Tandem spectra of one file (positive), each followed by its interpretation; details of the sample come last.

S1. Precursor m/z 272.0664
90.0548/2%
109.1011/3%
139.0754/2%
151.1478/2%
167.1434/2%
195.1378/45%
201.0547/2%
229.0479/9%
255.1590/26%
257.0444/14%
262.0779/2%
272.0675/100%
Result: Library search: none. Formula: undetermined. By mass alone: 109.1011 C8H13+, 90.0548 C3H8NO2+. Eluted at 5.8 min.

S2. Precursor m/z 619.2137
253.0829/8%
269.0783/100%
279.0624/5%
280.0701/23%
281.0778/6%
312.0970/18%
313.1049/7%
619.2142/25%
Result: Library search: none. Formula: undetermined. Eluted at 7.4 min.

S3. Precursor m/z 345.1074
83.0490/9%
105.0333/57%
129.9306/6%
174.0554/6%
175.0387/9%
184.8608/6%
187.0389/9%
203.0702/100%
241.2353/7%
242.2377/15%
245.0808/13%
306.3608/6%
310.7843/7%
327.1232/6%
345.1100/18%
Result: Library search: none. Tentative formulas, best first: C17H17N2O6+ (64% of fragment height). The first would be C17H16N2O6 as [M+H]+. If C17H17N2O6+: assigned ions: 245.0808 C14H13O4+, 203.0702 C12H11O3+, 187.0389 C11H7O3+, 175.0387 C10H7O3+, 174.0554 C10H8NO2+, 105.0333 C7H5O+, 83.0490 C5H7O+. Eluted at 6.4 min.

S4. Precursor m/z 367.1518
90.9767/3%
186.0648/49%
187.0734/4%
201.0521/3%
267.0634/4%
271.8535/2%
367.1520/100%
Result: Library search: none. Tentative formulas, best first: C15H28O8P+ (80% of fragment height). Eluted at 6.6 min.

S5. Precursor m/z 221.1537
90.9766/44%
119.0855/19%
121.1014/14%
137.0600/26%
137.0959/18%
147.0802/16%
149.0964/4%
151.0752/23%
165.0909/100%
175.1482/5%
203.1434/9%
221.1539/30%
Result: [M+H]+ of C14H20O2; best candidate, uncertain: 2,6-Di-tert-butyl-1,4-benzoquinone, CC(C)(C)C1=CC(=O)C=C(C(C)(C)C)C1=O. Eluted at 7.5 min.
Ranked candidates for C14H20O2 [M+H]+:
2,6-Di-tert-butyl-1,4-benzoquinone, CC(C)(C)C1=CC(=O)C=C(C(C)(C)C)C1=O 63%
CC(C)(C)C1=CC(=O)C(C(C)(C)C)=CC1=O 7%
2,2,5,7,8-Pentamethyl-6-chromanol, Cc1c(C)c2c(c(C)c1O)CCC(C)(C)O2 6%
2,6-di(butan-2-yl)cyclohexa-2,5-diene-1,4-dione, CCC(C)C1=CC(=O)C=C(C(C)CC)C1=O 4%
other 20%
Assigned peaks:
221.1539 precursor
203.1434 C14H19O+
175.1482 C13H19+
165.0909 C10H13O2+
151.0752 C9H11O2+
149.0964 C10H13O+
147.0802 C10H11O+
137.0959 C9H13O+
137.0600 C8H9O2+
121.1014 C9H13+
119.0855 C9H11+

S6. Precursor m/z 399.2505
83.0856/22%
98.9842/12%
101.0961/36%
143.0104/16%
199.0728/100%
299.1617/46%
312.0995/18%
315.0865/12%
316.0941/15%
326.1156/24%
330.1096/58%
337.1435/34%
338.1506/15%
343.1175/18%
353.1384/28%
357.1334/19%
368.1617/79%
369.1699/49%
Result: [M+H]+ of C18H39O7P; best candidate, uncertain: Tri(butoxyethyl)phosphate, CCCCOCCOP(=O)(OCCOCCCC)OCCOCCCC. Some main peaks are unassigned, so the spectrum may be mixed. Eluted at 8.2 min.

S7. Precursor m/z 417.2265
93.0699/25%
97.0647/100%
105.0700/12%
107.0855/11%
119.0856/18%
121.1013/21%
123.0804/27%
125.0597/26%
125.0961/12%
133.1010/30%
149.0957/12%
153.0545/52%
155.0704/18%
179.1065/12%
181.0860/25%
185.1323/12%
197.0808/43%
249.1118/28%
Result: Likely formula C24H32O6 ([M+H]+, ion C24H33O6+). Eluted at 7.5 min.
Ranked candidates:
Verrucosidin, COc1c(C)c(C2(C)OC2C(C)=CC(C)=CC2(C)OC(C)C3(C)OC23)oc(=O)c1C as [M+H]+ 15%
Penicyrone B, COc1c(C)c(C(C)(O)C=C(C)C(O)C(C)=CC2(C)OC(C)C3(C)OC23)oc(=O)c1C as [M+H-H2O]+ 12%
COc1c(C)c(C(C)=CC2(C)OC2C(C)=CC2(C)OC(C)C3(C)OC23)oc(=O)c1C as [M+H]+ (in silico) 4%
Verrucosidinol, COc1c(C)c(C(C)(O)C(O)C(C)=CC(C)=CC2(C)OC(C)C3(C)OC23)oc(=O)c1C as [M+H-H2O]+ 3%
other 66%
Assigned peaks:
249.1118 C14H17O4+
197.0808 C10H13O4+
185.1323 C14H17+
181.0860 C10H13O3+
179.1065 C11H15O2+
155.0704 C8H11O3+
153.0545 C8H9O3+
149.0957 C10H13O+
133.1010 C10H13+
125.0961 C8H13O+
125.0597 C7H9O2+
123.0804 C8H11O+
121.1013 C9H13+
119.0856 C9H11+
107.0855 C8H11+
105.0700 C8H9+
97.0647 C6H9O+
93.0699 C7H9+

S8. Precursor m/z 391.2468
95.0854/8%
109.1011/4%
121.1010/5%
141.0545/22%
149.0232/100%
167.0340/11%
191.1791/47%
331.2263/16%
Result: Likely formula C23H34O5 ([M+H]+, ion C23H35O5+). A better scan would help confirm this. Eluted at 7.5 min.
Ranked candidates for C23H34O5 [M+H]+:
CC(=O)OC1CCC2(C)C3CC4=C(OC(C)CC4=O)OC3(C)CCC2C1(C)C (in silico) 19%
other 81%
Assigned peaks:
331.2263 C21H31O3+
191.1791 C14H23+
167.0340 C8H7O4+
149.0232 C8H5O3+
141.0545 C7H9O3+
121.1010 C9H13+
109.1011 C8H13+
95.0854 C7H11+

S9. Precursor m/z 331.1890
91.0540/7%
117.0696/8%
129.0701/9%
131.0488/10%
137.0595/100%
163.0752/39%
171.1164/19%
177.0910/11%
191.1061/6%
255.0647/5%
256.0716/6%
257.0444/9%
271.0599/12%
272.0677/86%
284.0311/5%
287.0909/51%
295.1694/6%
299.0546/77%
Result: Tentative composition C20H27O4+. A better scan would help confirm this. Some main peaks are unassigned, so the spectrum may be mixed. Eluted at 5.6 min.

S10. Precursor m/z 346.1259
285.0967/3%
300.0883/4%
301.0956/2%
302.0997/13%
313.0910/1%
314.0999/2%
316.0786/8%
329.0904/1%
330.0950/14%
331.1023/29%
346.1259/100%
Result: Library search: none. Tentative formulas, best first: C11H25NO9P+ (68% of fragment height); C16H21NNaO6+ (68% of fragment height). If C11H25NO9P+: fragments: 330.0950 C10H21NO9P+, 316.0786 C9H19NO9P+, 314.0999 C10H21NO8P+, 302.0997 C9H21NO8P+. Eluted at 6.0 min.

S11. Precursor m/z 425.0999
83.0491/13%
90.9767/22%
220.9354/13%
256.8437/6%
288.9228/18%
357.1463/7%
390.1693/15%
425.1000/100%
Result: The ion is C21H22KO7+. Another ion of the same compound would help confirm this. Eluted at 7.5 min.

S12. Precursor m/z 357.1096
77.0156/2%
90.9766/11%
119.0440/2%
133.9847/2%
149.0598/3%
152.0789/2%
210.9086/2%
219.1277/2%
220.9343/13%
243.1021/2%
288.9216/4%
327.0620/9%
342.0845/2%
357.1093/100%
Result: The ion is C21H18NaO4+. Another ion of the same compound would help confirm this. Eluted at 7.4 min.

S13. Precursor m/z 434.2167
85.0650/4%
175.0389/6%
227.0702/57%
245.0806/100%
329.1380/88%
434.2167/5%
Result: [M+NH4]+ of C23H28O7; best candidate, uncertain: CC(C)CC(=O)OC1C(OC(=O)C(C)C)c2c(ccc3ccc(=O)oc23)OC1(C)C. Class: Coumarins and derivatives. Eluted at 7.7 min.
Ranked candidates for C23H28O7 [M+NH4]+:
CC(C)CC(=O)OC1C(OC(=O)C(C)C)c2c(ccc3ccc(=O)oc23)OC1(C)C 55%
CC(C)CC(=O)OC1c2c(ccc3ccc(=O)oc23)OC(C)(C)C1OC(=O)C(C)C 8%
CCC(C)C(=O)OC1c2c(ccc3ccc(=O)oc23)OC(C)(C)C1OC(=O)C(C)C 4%
CCC(C)C(=O)OC1C(OC(=O)C(C)C)c2c(ccc3ccc(=O)oc23)OC1(C)C (in silico) 4%
other 29%
Assigned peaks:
434.2167 precursor
329.1380 C19H21O5+
245.0806 C14H13O4+
227.0702 C14H11O3+
175.0389 C10H7O3+
85.0650 C5H9O+

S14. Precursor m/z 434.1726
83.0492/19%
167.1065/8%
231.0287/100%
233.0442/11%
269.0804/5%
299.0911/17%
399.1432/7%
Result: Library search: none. Tentative formulas, best first: C22H29NO6P+ (94% of fragment height). If C22H29NO6P+: fragments: 167.1065 C10H15O2+, 83.0492 C5H7O+. Eluted at 6.6 min.

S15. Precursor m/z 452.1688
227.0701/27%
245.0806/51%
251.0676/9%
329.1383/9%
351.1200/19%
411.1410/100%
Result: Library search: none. Tentative formulas, best first: C23H27NNaO7+ (97% of fragment height). Eluted at 7.7 min.

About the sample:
Mass spectrometer: Q Exactive
Study design: A natural product standard mixture of about 300 compounds was analysed by LC-MS/MS with post-column infusion of sodium acetate, ammonium acetate or water as control. The design tests whether adduct ion abundances respond to the infused salt, validating ion identity molecular networking.
Treatment: post-column ammonium acetate
Material: NIH natural product standard mixture
Data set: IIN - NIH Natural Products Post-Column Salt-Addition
